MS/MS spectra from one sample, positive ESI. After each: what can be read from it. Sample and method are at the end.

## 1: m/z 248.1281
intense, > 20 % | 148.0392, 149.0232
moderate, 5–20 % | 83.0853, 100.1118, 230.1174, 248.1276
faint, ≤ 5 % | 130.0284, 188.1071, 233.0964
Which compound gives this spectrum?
Likely 2-(cyclohexylcarbamoyl)benzoic acid, O=C(O)c1ccccc1C(=O)NC1CCCCC1 (C14H17NO3, [M+H]+). Class: Benzene and substituted derivatives. Confidence 0.76. RT 9.0 min.
Structure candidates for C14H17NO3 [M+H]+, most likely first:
2-(cyclohexylcarbamoyl)benzoic acid, O=C(O)c1ccccc1C(=O)NC1CCCCC1 76%
other 24%
Assigned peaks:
m/z 248.1276 C14H18NO3+ precursor
m/z 230.1174 C14H16NO2+ loss of H2O
m/z 149.0232 C8H5O3+ (*C(=O)c1ccccc1C(=O)O)
m/z 148.0392 C8H6NO2+ loss of C6H12O
m/z 100.1118 C6H14N+ (*NC1CCCCC1)
m/z 83.0853 C6H11+ (*C1CCCCC1)

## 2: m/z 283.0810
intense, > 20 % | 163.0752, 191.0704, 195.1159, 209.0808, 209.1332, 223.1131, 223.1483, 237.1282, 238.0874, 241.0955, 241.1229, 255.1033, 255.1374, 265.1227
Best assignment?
Composition C13H15O7+; not identified further. A better scan would help confirm this. RT 8.9 min.

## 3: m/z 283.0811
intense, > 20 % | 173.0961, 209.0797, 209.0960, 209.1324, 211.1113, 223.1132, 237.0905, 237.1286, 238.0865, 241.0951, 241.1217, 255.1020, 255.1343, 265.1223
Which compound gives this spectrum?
Composition C13H15O7+; not identified further. A better scan would help confirm this. RT 8.9 min.

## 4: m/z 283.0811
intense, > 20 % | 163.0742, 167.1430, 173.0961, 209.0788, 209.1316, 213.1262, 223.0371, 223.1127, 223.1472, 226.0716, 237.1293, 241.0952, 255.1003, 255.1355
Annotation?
Composition C13H15O7+; not identified further. A better scan would help confirm this. RT 9.0 min.

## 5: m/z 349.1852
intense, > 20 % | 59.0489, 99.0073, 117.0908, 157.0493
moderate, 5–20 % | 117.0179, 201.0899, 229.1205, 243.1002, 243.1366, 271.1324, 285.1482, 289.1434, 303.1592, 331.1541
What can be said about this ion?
Ion C16H29O8+, likely [M+H]+ of C16H28O8; structure open. Confidence 0.90. RT 8.6 min.
Assigned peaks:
m/z 201.0899 C13H13O2+ loss of C3H16O6
m/z 157.0493 C7H9O4+ loss of C9H20O4
m/z 117.0908 C6H13O2+
m/z 117.0179 C4H5O4+
m/z 99.0073 C4H3O3+
m/z 59.0489 C3H7O+

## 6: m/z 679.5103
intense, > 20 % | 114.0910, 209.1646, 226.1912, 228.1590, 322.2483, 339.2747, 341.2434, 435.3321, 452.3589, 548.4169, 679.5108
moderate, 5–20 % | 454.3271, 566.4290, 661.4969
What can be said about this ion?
Tentative composition C36H67N6O6+. A better scan would help confirm this. Confidence 0.79. RT 8.5 min.
Assigned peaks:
m/z 679.5108 C36H67N6O6+ precursor
m/z 548.4169 C30H54N5O4+ loss of C6H13NO2
m/z 454.3271 C24H44N3O5+
m/z 452.3589 C24H46N5O3+
m/z 435.3321 C24H43N4O3+
m/z 339.2747 C18H35N4O2+
m/z 322.2483 C18H32N3O2+
m/z 228.1590 C12H22NO3+
m/z 226.1912 C12H24N3O+
m/z 209.1646 C12H21N2O+
m/z 114.0910 C6H12NO+

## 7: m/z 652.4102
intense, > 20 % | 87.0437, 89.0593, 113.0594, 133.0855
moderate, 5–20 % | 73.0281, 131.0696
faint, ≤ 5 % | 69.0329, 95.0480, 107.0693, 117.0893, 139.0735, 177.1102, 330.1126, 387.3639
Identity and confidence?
Tentatively HO-PEG14-OH, OCCOCCOCCOCCOCCOCCOCCOCCOCCOCCOCCOCCOCCOCCO (C28H58O15, [M+NH4]+). Class: Organooxygen compounds. Confidence 0.69. RT 8.6 min.
Structure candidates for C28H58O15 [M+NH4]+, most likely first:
HO-PEG14-OH, OCCOCCOCCOCCOCCOCCOCCOCCOCCOCCOCCOCCOCCOCCO 69%
other 31%
Assigned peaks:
m/z 133.0855 C6H13O3+
m/z 131.0696 C6H11O3+
m/z 113.0594 C6H9O2+
m/z 95.0480 C6H7O+
m/z 89.0593 C4H9O2+
m/z 87.0437 C4H7O2+
m/z 73.0281 C3H5O2+

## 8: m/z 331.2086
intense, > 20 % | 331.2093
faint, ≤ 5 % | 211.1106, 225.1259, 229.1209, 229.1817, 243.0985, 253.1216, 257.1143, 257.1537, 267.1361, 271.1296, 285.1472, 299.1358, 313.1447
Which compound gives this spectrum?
Composition C15H32NaO6+; not identified further. This ion alone may not settle the call. RT 8.6 min.

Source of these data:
Source given for the study: environmental samples
MS platform: Q Exactive
Preparation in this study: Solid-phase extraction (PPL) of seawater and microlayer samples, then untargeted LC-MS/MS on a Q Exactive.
Extract: solid-phase extraction (PPL)
Setting: seaspray mesocosm
Material: dissolved organic matter
Data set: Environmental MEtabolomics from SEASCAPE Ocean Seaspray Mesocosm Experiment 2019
